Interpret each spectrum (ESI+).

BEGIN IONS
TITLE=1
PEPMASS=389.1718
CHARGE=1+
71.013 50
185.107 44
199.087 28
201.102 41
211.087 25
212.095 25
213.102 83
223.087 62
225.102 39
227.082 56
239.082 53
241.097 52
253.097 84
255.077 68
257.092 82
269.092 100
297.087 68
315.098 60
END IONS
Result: Reads as metal adduct ion. Observed at 496 s.

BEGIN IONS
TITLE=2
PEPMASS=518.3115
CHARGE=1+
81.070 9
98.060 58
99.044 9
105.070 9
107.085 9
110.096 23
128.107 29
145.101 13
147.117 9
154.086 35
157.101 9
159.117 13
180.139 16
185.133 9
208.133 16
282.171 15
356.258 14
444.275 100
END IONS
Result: Neutral losses: C6H10O5 to 356.258. [M+H]+ of C29H43NO7; a weak lead is CC(=O)CC1CC2(CO2)CC(C=CC(C)=CCC2OC(C)C(NC(=O)C=CC(C)OC(C)=O)CC2C)O1 or something close to it. Observed at 496 s.

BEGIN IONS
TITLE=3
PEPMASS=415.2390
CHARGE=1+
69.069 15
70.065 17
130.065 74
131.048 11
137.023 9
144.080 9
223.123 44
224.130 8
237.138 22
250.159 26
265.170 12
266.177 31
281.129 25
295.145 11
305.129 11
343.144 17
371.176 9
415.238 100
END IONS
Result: Small ions: 130.065 C9H8N+, 70.065 C4H8N+, 69.069 C5H9+. Candidate ion formulas, none certain: C27H31N2O2+ 0.27. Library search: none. Observed at 496 s.

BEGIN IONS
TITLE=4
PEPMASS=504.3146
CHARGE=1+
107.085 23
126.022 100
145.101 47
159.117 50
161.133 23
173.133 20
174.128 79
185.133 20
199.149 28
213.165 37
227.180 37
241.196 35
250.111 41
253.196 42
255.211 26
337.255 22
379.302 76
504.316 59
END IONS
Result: Best ion formula, uncertain: C29H46NO4S+. This ion alone may not settle the call. Observed at 496 s.

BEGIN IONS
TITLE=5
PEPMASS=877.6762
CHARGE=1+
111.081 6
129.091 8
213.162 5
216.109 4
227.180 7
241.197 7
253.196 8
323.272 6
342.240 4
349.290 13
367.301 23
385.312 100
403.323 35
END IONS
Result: Composition C52H93O10+; not identified further. Observed at 497 s.

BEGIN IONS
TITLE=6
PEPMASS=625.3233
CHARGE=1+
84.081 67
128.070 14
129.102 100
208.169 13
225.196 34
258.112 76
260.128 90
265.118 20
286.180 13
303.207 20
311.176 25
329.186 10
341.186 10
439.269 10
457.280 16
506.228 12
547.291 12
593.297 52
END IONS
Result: Neutral losses: CH4O to 593.297. Small ions: 129.102 C6H13N2O+, 128.070 C6H10NO2+, 84.081 C5H10N+. Candidate ion formulas, none certain: C33H45N4O8+ 0.09. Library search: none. Observed at 497 s.

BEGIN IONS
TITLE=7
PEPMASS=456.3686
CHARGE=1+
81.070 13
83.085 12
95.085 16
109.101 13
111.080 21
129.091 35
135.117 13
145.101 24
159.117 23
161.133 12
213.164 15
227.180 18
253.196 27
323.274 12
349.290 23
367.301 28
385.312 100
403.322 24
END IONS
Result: Ion C26H50NO5+, likely [M+NH4]+ of C26H46O5; structure open. Observed at 497 s.
Possible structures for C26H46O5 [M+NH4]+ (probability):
  CC(O)C(O)CCC(C)C1CCC2C3C(O)CC4CC(O)CCC4(C)C3CC(O)C12C, p=0.21
  CC(CCC(O)CCO)C1CCC2C3C(O)CC4CC(O)CCC4(C)C3CC(O)C12C, p=0.14
  CCC(O)CCC1(C)CCC(O)C2C1CC(O)C1(C)C(C(C)CC(C)C(=O)O)CCC21, p=0.06
  not listed, p=0.59

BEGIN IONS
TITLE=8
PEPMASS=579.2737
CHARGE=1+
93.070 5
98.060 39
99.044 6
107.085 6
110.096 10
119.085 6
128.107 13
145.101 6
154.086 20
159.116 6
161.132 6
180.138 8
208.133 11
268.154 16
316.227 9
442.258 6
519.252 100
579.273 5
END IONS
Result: Neutral losses: C2H4O2 to 519.252. Small ions: 159.116 C12H15+, 145.101 C11H13+, 110.096 C7H12N+. Candidate ion formulas, none certain: C29H43N2O8S+ 0.34. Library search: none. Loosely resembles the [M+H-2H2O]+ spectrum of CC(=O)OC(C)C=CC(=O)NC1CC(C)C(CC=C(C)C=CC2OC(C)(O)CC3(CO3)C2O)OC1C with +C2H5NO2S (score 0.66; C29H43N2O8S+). Observed at 498 s.

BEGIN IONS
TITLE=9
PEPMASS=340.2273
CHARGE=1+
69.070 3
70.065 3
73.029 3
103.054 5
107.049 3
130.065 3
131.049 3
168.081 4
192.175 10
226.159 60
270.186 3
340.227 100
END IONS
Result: Best ion formula, uncertain: C22H30NO2+. Observed at 498 s.

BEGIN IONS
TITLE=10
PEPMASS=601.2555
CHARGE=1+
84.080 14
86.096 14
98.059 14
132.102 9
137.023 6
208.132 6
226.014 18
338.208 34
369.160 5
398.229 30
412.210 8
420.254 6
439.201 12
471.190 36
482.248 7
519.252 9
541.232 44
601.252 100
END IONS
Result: Neutral losses: C6H10O5 to 439.201. Small ions: 86.096 C5H12N+. No formula scored well. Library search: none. Observed at 498 s.

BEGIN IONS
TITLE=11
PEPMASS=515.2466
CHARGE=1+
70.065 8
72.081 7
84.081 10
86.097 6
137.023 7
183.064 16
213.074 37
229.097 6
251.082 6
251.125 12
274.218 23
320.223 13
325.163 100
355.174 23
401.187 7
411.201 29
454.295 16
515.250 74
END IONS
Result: Small ions: 84.081 C5H10N+, 72.081 C4H10N+, 70.065 C4H8N+. No formula scored well. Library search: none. Observed at 498 s.

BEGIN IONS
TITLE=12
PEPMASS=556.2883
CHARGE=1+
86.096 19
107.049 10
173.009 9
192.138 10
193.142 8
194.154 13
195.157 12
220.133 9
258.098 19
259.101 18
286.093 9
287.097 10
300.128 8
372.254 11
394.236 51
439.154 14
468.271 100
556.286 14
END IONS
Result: Neutral losses: C6H10O5 to 394.236. Small ions: 107.049 C7H7O+, 86.096 C5H12N+. No formula scored well. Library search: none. Observed at 499 s.

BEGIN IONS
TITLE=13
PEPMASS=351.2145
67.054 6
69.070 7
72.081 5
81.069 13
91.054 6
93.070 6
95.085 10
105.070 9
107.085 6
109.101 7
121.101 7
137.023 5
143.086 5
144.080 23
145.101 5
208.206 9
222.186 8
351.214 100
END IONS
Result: Small ions: 144.080 C10H10N+, 95.085 C7H11+, 81.069 C6H9+. No formula scored well. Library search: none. Observed at 499 s.

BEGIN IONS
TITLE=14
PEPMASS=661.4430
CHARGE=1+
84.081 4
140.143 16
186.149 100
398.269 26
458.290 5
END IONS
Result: Small ions: 140.143 C9H18N+. Candidate ion formulas, none certain: C37H61N2O8+ 0.61. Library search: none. Observed at 500 s.

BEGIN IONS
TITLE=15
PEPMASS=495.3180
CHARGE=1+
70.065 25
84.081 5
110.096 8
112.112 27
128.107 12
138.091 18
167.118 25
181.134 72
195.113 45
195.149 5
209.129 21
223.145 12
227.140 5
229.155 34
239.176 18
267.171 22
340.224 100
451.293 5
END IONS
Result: Best ion formula, uncertain: C25H43N4O6+. This ion alone may not settle the call. Observed at 500 s.

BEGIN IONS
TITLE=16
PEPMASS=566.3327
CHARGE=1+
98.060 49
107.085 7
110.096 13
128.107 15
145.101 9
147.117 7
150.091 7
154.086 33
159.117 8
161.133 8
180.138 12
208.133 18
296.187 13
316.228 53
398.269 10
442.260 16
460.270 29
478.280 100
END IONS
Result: Ion C30H48NO9+, likely [M+H]+ of C30H47NO9; structure open. Observed at 500 s.

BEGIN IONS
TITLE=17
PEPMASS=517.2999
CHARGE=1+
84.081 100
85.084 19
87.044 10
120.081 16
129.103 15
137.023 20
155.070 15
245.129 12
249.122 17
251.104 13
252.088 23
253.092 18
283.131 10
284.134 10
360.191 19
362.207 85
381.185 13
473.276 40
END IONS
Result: Ion C25H42N4NaO6+, likely [M+Na]+ of C25H42N4O6; structure open. This scan alone may not settle the call. Observed at 500 s.

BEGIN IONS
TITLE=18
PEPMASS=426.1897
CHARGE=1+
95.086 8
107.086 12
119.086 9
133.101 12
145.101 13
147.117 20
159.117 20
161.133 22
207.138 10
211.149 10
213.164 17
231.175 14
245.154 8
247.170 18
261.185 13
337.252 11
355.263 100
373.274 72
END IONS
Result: Small ions: 161.133 C12H17+, 159.117 C12H15+, 147.117 C11H15+. No formula scored well. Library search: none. Observed at 501 s.

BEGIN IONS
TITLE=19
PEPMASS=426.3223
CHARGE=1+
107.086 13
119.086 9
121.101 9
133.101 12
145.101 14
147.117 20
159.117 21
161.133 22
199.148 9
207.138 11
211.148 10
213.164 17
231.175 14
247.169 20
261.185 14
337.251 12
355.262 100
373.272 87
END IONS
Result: [M+NH4]+ of C24H40O5, probably Muricholic acid, CC(CCC(=O)O)C1CCC2C3C(O)C(O)C4CC(O)CCC4(C)C3CCC12C. Class: Steroids and steroid derivatives. Observed at 501 s.
Possible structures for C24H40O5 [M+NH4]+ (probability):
  Muricholic acid, CC(CCC(=O)O)C1CCC2C3C(O)C(O)C4CC(O)CCC4(C)C3CCC12C, p=0.71
  CC(CCC(=O)O)C1CCC2C3C(O)CC4CC(O)CCC4(C)C3C(O)CC12C, p=0.05
  not listed, p=0.24

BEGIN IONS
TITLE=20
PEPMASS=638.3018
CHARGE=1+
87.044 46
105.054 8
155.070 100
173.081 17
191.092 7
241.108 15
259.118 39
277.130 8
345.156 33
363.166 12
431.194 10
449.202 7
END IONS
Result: [M+NH4]+ of C28H44O15, probably CC(O)CC(=O)OC(C)CC(=O)OC(C)CC(=O)OC(C)CC(=O)OC(C)CC(=O)OC(C)CC(=O)OC(C)CC(=O)O. Observed at 502 s.
Possible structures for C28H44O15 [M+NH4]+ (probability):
  CC(O)CC(=O)OC(C)CC(=O)OC(C)CC(=O)OC(C)CC(=O)OC(C)CC(=O)OC(C)CC(=O)OC(C)CC(=O)O, p=0.75
  not listed, p=0.25

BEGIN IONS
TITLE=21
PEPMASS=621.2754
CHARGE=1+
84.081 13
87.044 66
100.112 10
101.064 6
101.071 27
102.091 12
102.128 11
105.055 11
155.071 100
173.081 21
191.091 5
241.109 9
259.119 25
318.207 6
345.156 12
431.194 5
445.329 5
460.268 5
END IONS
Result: Small ions: 155.071 C8H11O3+, 101.071 C4H9N2O+, 87.044 C4H7O2+. Candidate ion formulas, none certain: C33H41N4O6S+ 0.12. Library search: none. Observed at 502 s.

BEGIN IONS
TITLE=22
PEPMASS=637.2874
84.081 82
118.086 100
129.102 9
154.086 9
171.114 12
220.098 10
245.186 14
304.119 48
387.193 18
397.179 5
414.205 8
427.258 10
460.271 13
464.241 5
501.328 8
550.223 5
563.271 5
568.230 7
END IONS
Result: Small ions: 171.114 C8H15N2O2+, 118.086 C5H12NO2+, 84.081 C5H10N+. No formula scored well. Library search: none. Observed at 502 s.

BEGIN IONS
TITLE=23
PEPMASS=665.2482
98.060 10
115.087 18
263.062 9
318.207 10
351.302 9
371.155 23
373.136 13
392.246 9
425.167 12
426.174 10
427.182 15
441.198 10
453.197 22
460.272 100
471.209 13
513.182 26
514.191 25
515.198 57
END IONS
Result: Small ions: 115.087 C5H11N2O+, 98.060 C5H8NO+. No formula scored well. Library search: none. Observed at 502 s.

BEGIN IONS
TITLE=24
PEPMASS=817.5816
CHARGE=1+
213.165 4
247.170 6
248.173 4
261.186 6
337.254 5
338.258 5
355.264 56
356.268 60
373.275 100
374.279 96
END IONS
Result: Composition C48H81O10+; not identified further. Observed at 503 s.

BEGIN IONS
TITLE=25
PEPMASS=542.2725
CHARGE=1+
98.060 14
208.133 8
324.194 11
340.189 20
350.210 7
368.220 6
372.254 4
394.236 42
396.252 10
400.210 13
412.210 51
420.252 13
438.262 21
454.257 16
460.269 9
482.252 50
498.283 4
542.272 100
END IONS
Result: Neutral losses: C2H4O2 to 482.252. [M+Na]+ of C28H41NO8; a weak lead is Thailanstatin D, CC(=O)OC(C)C=CC(=O)NC1CC(C)C(CC=C(C)C=CC2CC3(CO3)CC(CC(=O)O)O2)OC1C or something close to it. Observed at 503 s.
Possible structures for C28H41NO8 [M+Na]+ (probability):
  Thailanstatin D, CC(=O)OC(C)C=CC(=O)NC1CC(C)C(CC=C(C)C=CC2CC3(CO3)CC(CC(=O)O)O2)OC1C, p=0.28
  Spliceostatin D, C=C1CC(CC(=O)O)OC(C=CC(C)=CCC2OC(C)C(NC(=O)C=CC(C)OC(C)=O)CC2C)C1O, p=0.07
  C=C1OC12CC(C)(O)OC(C=CC(C)=CCC1OC(C)C(NC(=O)C=CC(C)OC(C)=O)CC1C)C2O, p=0.05
  not listed, p=0.60

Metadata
Source: Burkholderia
MS platform: Orbitrap ID-X
Study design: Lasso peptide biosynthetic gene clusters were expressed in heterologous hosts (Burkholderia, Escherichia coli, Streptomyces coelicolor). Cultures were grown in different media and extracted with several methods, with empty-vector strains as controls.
Method: Orbitrap ID-X LC-MS/MS
Medium: 2S4G
Extract: butanol
Study: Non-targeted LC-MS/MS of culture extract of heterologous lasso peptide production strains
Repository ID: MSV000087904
